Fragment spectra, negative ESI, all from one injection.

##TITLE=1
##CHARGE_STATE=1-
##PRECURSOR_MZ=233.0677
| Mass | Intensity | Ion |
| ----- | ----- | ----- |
| 192.971 | 100 |  |
| 233.068 | 60 | C10H9N4O3- (precursor) |
| 65.997 | 57 | C3NO- |
| 148.051 | 38 | C7H6N3O- (C3H3NO2 lost) |
| 222.198 | 38 |  |
| 206.057 | 34 | C9H8N3O3- (HCN lost) |
| 68.013 | 34 | C3H2NO- |
| 176.046 | 33 |  |
| 164.046 | 30 | C7H6N3O2- (C3H3NO lost) |
| 134.035 | 28 | C6H4N3O- (C4H5NO2 lost) |
Best ion formula, uncertain: C10H9N4O3-. Observed at 1488 s. Energy setting: 35.

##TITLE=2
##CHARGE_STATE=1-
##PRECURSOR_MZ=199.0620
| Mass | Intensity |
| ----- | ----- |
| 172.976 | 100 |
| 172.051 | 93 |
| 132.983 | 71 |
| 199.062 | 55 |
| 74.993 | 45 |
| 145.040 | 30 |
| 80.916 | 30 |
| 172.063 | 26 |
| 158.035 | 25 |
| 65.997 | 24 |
Mass differences fit HCN to 172.051. Observed at 1489 s. Energy setting: 35.

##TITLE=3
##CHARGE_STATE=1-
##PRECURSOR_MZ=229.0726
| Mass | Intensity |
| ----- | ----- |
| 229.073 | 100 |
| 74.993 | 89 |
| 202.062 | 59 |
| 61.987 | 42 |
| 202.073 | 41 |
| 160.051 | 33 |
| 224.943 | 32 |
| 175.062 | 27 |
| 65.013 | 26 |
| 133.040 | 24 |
No confident match or formula. Observed at 1492 s. Energy setting: 35.

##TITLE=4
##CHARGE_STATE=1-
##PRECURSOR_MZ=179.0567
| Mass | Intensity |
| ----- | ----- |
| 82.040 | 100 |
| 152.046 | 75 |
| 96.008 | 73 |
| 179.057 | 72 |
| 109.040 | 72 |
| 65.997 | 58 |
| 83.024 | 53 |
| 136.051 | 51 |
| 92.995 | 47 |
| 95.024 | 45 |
Ranked ion formulas (unconfirmed): C7H7N4O2- (95% of fragment height). Assuming C7H7N4O2-: assigned ions: 152.046 C6H6N3O2-, 136.051 C6H6N3O-, 109.040 C5H5N2O-, 96.008 C4H2NO2-, 95.024 C4H3N2O-, 83.024 C3H3N2O-, 82.040 C3H4N3-, 65.997 C3NO-. Mass differences fit HCN to 152.046, HNCO to 136.051. Observed at 1495 s. Energy setting: 35.

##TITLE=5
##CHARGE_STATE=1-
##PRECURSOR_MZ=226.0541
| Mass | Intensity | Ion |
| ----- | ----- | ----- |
| 156.012 | 100 | C6H6NO2S- (C4H6O lost) |
| 57.033 | 73 | C3H5O- |
| 226.054 | 63 | C10H12NO3S- (precursor) |
| 141.001 | 38 | C6H5O2S- (C4H7NO lost) |
| 92.049 | 10 | C6H6N- |
| 199.062 | 6 |  |
| 63.961 | 4 |  |
| 93.033 | 4 |  |
| 64.969 | 3 |  |
| 172.051 | 3 |  |
Tentatively N-(3-oxobutyl)benzenesulfonamide, CC(=O)CCNS(=O)(=O)c1ccccc1 (C10H13NO3S, [M-H]-). Class: Benzene and substituted derivatives. Observed at 1495 s. Energy setting: 35.
Structure candidates for C10H13NO3S [M-H]-, most likely first: 54% N-(3-oxobutyl)benzenesulfonamide, CC(=O)CCNS(=O)(=O)c1ccccc1 | 3% CC(C=O)CNS(=O)(=O)c1ccccc1 (in silico) | 43% something else

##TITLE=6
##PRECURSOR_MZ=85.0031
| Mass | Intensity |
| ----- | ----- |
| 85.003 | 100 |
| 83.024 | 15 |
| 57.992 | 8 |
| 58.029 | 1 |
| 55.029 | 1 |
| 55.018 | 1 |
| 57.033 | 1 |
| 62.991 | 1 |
Mass differences fit HCN to 57.992. Observed at 1496 s. Energy setting: 35.

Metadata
Acquired on: Q Exactive
Material: standard mix of compounds in water
Run type: standard
Method: HILIC negative mode DDA
Sample: sample source: Standards; chromatography: HILIC; SeQuant ZIC- pHILIC (150 x 2.1mm,5um)
Title: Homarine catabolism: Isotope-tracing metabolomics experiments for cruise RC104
